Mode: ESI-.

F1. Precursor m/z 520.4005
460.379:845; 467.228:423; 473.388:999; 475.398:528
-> Ion formula probably C31H54NO5-. Retention 9.2 min.
Fragment ions: 473.388 = C30H51NO3-•; 460.379 = C29H50NO3- loss of C2H4O2

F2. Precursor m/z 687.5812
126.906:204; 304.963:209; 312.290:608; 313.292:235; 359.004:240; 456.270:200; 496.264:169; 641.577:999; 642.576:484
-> Ion formula probably C40H79O8-. This scan alone may not settle the call. The spectrum may be mixed. Retention 10.1 min.

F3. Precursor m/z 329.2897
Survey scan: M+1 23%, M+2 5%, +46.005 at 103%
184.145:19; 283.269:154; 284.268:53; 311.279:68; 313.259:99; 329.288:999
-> Losses from the precursor: H2O to 311.279, CH3NO to 284.268. Formula: undetermined. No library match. Retention 10.1 min.

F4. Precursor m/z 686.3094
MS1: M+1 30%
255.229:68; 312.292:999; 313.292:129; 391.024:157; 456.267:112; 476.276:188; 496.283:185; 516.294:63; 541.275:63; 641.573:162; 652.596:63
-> Formula candidates: C36H49NO10P- (score 0.31, explains 79%). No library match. Retention 10.0 min.

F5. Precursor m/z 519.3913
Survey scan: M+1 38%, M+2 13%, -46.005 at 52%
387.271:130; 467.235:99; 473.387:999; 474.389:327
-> Ion formula probably C28H55O8-. This scan alone may not settle the call. Retention 9.7 min.

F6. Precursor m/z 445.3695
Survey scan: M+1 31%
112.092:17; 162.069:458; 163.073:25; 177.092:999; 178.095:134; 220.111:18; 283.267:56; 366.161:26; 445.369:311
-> [M-H]- of C29H50O3; probably Tocopherylquinone, CC1=C(C)C(=O)C(CCC(C)(O)CCCC(C)CCCC(C)CCCC(C)C)=C(C)C1=O or a near isomer. Class: Prenol lipids. Retention 10.1 min.
Possible structures for C29H50O3 [M-H]- (probability): Tocopherylquinone, CC1=C(C)C(=O)C(CCC(C)(O)CCCC(C)CCCC(C)CCCC(C)C)=C(C)C1=O: 0.71; Cc1c(C)c2c(c(C)c1O)CCC(C)(CCCC(C)CCCC(C)CCCC(C)(C)O)O2: 0.04; not listed: 0.25
Fragment ions: 445.369 = precursor; 177.092 = C11H13O2-; 162.069 = C10H10O2-•

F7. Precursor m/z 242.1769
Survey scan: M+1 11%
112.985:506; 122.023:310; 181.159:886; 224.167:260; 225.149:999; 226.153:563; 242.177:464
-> Composition C13H24NO3-; not identified further. This scan alone may not settle the call. Retention 9.6 min.
Possible structures for C13H25NO3 [M-H]- (probability): Val-C8:0, CCCCCCCC(=O)NC(C(=O)O)C(C)C: 0.10; 2-amino-8-oxotridecanoic acid, CCCCCC(=O)CCCCCC(N)C(=O)O: 0.04; 2-amino-4-oxotridecanoic acid, CCCCCCCCCC(=O)CC(N)C(=O)O: 0.03; not listed: 0.83
Fragment ions: 242.177 = precursor; 225.149 = C13H21O3- loss of NH3; 181.159 = C12H21O- loss of CH3NO2

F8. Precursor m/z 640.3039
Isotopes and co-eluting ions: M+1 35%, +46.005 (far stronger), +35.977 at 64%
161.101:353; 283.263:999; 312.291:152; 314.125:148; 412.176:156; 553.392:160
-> Formula candidates: C35H44F2N3O4S- (score 0.27, explains 87%). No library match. Retention 9.9 min.

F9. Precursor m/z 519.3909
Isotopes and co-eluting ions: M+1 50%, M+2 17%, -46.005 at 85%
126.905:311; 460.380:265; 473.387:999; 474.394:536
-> Ion formula probably C28H55O8-. Retention 9.2 min.

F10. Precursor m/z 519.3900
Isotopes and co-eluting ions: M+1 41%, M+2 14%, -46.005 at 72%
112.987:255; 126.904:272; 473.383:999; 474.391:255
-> Ion formula probably C28H55O8-. Retention 9.4 min.
Fragment ions: 473.383 = C27H53O6- loss of CH2O2

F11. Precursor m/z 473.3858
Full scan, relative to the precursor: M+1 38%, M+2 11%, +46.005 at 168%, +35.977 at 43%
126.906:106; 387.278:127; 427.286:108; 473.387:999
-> Ion formula probably C27H53O6-. This ion alone may not settle the call. Retention 9.5 min.

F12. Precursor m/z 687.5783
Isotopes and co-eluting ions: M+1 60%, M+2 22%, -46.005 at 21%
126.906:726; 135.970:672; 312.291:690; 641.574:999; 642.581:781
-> Ion formula probably C40H79O8-. Much of the strong signal is not assigned to this ion. Retention 9.5 min.

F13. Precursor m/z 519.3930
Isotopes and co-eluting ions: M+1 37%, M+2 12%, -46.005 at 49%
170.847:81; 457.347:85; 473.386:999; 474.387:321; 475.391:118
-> Composition C28H55O8-; not identified further. This scan alone may not settle the call. Retention 9.8 min.
Fragment ions: 473.386 = C27H53O6- loss of CH2O2

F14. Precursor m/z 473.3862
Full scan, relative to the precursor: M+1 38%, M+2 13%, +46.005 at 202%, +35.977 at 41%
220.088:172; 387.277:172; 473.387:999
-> Ion formula probably C27H53O6-. This ion alone may not settle the call. Retention 9.9 min.
Fragment ions: 473.387 = precursor; 387.277 = C21H39O6- loss of C6H14

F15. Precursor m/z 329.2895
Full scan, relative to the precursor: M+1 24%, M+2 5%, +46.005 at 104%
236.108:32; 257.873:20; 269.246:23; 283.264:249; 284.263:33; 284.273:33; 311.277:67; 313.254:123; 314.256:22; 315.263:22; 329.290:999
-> Ion formula probably C20H41OS-. This scan alone may not settle the call. Retention 10.2 min.

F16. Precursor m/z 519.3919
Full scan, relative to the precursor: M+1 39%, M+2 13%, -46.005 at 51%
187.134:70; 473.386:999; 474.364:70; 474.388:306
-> Composition C28H55O8-; not identified further. This scan alone may not settle the call. Retention 10.1 min.
Fragment ions: 473.386 = C27H53O6- loss of CH2O2; 187.134 = C10H19O3-

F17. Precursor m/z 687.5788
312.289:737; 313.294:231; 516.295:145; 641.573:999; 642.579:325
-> Ion formula probably C40H79O8-. This scan alone may not settle the call. The spectrum may be mixed. Retention 10.1 min.

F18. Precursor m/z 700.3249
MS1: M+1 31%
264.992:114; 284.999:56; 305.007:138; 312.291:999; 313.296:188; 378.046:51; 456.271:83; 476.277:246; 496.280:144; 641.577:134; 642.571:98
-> Formula: undetermined. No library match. Retention 9.3 min.

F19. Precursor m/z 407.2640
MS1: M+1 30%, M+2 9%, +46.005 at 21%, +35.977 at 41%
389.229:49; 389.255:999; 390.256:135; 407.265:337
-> Composition C20H39O8-; not identified further. This scan alone may not settle the call. Retention 9.2 min.
Fragment ions: 407.265 = precursor; 389.255 = C20H37O7- loss of H2O

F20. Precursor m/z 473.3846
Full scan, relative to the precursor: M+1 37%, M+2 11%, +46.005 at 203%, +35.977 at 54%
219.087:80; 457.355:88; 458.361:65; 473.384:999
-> Ion formula probably C27H53O6-. This ion alone may not settle the call. Retention 10.2 min.
Fragment ions: 473.384 = precursor; 457.355 = C26H49O6- loss of CH4; 219.087 = C9H15O6-

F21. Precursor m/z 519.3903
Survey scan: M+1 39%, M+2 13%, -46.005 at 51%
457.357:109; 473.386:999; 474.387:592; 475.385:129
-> Composition C28H55O8-; not identified further. This scan alone may not settle the call. Retention 10.0 min.
Fragment ions: 473.386 = C27H53O6- loss of CH2O2

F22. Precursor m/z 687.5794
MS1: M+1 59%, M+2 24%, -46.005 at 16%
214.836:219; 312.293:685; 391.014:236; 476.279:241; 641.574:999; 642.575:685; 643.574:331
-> Reads as inorganic or metal-containing ion. Retention 10.1 min.

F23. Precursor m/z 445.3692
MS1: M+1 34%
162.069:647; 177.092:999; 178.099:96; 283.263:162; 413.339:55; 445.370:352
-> [M-H]- of C29H50O3; probably Tocopherylquinone, CC1=C(C)C(=O)C(CCC(C)(O)CCCC(C)CCCC(C)CCCC(C)C)=C(C)C1=O or a near isomer. Class: Prenol lipids. Retention 10.1 min.
Possible structures for C29H50O3 [M-H]- (probability): Tocopherylquinone, CC1=C(C)C(=O)C(CCC(C)(O)CCCC(C)CCCC(C)CCCC(C)C)=C(C)C1=O: 0.71; Cc1c(C)c2c(c(C)c1O)CCC(C)(CCCC(C)CCCC(C)CCCC(C)(C)O)O2: 0.04; not listed: 0.25
Fragment ions: 445.370 = precursor; 177.092 = C11H13O2-; 162.069 = C10H10O2-•

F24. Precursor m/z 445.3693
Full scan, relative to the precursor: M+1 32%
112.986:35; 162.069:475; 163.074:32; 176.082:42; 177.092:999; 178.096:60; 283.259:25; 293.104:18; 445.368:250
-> [M-H]- of C29H50O3; probably Tocopherylquinone, CC1=C(C)C(=O)C(CCC(C)(O)CCCC(C)CCCC(C)CCCC(C)C)=C(C)C1=O or a near isomer. Class: Prenol lipids. Retention 10.1 min.
Possible structures for C29H50O3 [M-H]- (probability): Tocopherylquinone, CC1=C(C)C(=O)C(CCC(C)(O)CCCC(C)CCCC(C)CCCC(C)C)=C(C)C1=O: 0.71; Cc1c(C)c2c(c(C)c1O)CCC(C)(CCCC(C)CCCC(C)CCCC(C)(C)O)O2: 0.04; not listed: 0.25
Fragment ions: 445.368 = precursor; 177.092 = C11H13O2-; 162.069 = C10H10O2-•

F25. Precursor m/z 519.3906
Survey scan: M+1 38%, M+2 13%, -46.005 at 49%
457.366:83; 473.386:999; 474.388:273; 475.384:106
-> Composition C28H55O8-; not identified further. This scan alone may not settle the call. Retention 10.2 min.
Fragment ions: 473.386 = C27H53O6- loss of CH2O2

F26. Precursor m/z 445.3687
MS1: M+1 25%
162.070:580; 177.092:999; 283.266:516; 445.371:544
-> [M-H]- of C29H50O3; probably Tocopherylquinone, CC1=C(C)C(=O)C(CCC(C)(O)CCCC(C)CCCC(C)CCCC(C)C)=C(C)C1=O or a near isomer. Retention 10.0 min.

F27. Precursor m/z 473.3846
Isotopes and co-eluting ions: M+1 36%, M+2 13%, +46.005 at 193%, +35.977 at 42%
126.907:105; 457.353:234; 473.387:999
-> Ion formula probably C27H53O6-. This ion alone may not settle the call. Retention 9.7 min.
Fragment ions: 473.387 = precursor; 457.353 = C26H49O6- loss of CH4

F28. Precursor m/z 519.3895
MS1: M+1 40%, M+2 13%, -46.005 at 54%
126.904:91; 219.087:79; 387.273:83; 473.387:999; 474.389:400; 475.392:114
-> Composition C28H55O8-; not identified further. This scan alone may not settle the call. Retention 9.8 min.

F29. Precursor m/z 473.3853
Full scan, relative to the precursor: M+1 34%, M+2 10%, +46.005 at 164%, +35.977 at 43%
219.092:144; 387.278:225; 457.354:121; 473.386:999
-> Ion formula probably C27H53O6-. This ion alone may not settle the call. Retention 9.6 min.

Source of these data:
Species: Asparagopsis taxiformis
Mass spectrometer: Bruker timsTOF
This injection: sampling year: 2023; time: Winter; material: gametophyte thalli; chromatography: Reversed phase; Phenomenex Kinetex C18 (50 x 2.1mm,1.7um)
Data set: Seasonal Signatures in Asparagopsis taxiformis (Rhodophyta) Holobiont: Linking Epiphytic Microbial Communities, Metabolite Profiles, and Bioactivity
